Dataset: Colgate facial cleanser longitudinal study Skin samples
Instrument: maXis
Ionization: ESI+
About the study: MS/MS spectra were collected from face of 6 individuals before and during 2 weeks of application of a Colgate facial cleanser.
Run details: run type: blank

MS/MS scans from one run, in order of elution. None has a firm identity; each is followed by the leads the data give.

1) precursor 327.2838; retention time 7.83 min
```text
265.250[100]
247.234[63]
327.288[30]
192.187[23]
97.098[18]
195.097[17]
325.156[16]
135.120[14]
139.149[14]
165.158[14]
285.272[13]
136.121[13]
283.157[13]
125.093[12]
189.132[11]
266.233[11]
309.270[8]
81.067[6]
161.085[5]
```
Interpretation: Mass differences fit C2H2O to 285.272. Small ions: 139.149 C10H19+.

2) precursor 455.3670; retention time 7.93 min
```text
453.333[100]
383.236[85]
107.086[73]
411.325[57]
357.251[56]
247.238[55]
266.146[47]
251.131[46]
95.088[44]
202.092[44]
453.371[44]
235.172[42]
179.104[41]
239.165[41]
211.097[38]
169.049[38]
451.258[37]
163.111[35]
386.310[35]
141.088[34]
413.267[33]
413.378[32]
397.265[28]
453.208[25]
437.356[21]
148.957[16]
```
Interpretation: Mass differences fit H2O to 437.356. Small ions: 107.086 C8H11+.

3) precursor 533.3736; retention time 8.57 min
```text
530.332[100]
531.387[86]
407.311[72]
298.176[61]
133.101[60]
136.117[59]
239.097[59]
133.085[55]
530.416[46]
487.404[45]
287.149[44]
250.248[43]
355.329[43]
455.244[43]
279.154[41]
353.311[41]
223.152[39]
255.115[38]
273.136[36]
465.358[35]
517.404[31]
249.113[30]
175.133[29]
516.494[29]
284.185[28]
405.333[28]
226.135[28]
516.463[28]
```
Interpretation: Mass differences fit C6H12O6 to 353.311. Small ions: 133.101 C10H13+.

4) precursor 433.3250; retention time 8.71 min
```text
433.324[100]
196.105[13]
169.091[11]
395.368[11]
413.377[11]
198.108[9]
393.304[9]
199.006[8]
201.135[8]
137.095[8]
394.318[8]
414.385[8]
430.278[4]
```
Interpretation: Tentative composition C25H46NaO4+. This ion alone may not settle the call.
